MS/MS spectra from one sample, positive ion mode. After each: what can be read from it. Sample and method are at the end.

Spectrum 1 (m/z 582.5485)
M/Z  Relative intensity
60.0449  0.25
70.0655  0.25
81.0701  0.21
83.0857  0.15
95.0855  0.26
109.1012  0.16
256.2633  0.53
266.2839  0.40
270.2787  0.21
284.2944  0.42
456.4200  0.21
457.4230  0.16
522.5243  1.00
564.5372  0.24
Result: Neutral losses: H2O to 564.5372. Best ion formula, uncertain: C36H72NO4+. This scan alone may not settle the call. Estimated probability 0.77. tR 6.6 min.

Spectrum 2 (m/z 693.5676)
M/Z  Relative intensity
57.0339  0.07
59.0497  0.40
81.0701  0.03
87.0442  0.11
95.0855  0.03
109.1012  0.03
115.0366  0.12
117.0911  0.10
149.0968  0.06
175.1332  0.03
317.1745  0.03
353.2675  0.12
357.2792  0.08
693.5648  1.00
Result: Fragments with one fitting formula: 149.0968 C10H13O+, 95.0855 C7H11+, 87.0442 C4H7O2+, 59.0497 C3H7O+, 57.0339 C3H5O+. No confident formula. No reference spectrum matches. tR 6.6 min.

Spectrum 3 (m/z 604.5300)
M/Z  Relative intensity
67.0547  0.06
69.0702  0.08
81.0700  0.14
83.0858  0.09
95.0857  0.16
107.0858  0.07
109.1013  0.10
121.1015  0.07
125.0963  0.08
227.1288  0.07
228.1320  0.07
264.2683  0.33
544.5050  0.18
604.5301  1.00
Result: Best ion formula, uncertain: C38H70NO4+. Estimated probability 0.65. tR 6.6 min.

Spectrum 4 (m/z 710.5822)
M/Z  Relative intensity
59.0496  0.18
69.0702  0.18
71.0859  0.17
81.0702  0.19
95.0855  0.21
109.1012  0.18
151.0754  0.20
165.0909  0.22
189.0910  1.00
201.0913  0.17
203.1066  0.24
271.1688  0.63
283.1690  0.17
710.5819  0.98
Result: Tentatively CCCCCCCCCCCCCCCCCCCCCC(=O)OCCOCCOCCOCCOCCOCCOCCOCCO or a related isomer (C38H76O10, [M+NH4]+). This scan alone may not settle the call. Estimated probability 0.51. tR 6.6 min.
Chance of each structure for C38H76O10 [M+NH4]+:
- CCCCCCCCCCCCCCCCCCCCCC(=O)OCCOCCOCCOCCOCCOCCOCCOCCO: 0.51
- not listed: 0.49

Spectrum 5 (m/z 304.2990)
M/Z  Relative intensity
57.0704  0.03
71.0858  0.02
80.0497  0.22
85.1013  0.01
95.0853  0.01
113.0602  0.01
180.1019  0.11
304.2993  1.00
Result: [M]+ of C21H38N; probably Cetylpyridinium, CCCCCCCCCCCCCCCC[n+]1ccccc1 or a near isomer. Class: Pyridines and derivatives. This scan alone may not settle the call. Estimated probability 0.79. tR 6.6 min.
Chance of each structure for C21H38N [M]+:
- Cetylpyridinium, CCCCCCCCCCCCCCCC[n+]1ccccc1: 0.79
- not listed: 0.21

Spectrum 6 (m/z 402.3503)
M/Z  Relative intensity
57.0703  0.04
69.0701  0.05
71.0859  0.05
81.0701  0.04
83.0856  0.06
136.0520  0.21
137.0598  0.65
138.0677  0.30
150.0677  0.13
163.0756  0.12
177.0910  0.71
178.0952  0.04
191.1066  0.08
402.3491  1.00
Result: Fragments with one fitting formula: 83.0856 C6H11+, 81.0701 C6H9+, 71.0859 C5H11+, 69.0701 C5H9+, 57.0703 C4H9+. No confident formula. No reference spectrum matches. tR 6.6 min.

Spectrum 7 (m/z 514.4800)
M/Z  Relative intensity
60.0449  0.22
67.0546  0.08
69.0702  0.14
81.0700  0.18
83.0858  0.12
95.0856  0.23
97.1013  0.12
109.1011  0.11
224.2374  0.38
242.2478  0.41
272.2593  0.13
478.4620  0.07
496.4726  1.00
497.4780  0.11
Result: Assigned ions: 496.4726 C31H62NO3+, 242.2478 C15H32NO+. Tentatively the lipid Cer 31:0;O3 (C31H63NO4, [M+H]+). Estimated probability 0.61. tR 6.6 min.

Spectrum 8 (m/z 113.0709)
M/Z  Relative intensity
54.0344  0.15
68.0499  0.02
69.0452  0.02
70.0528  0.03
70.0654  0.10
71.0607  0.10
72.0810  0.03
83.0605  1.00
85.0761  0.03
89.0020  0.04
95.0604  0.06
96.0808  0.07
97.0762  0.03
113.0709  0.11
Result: Neutral losses: CH2O to 83.0605, C2H2O to 71.0607, HNCO to 70.0654. C5H9N2O+; most likely C5H8N2O as [M+H]+. No structure assigned. Estimated probability 0.78. tR 6.6 min.

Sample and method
Species: Homo sapiens
Mass spectrometer: Q Exactive
Extract: ethanol-water (9:1)
Method: C18 positive ESI, Q Exactive
Material: feces
Clinical group: healthy
Dataset: Amerindians UrbanizationGradient
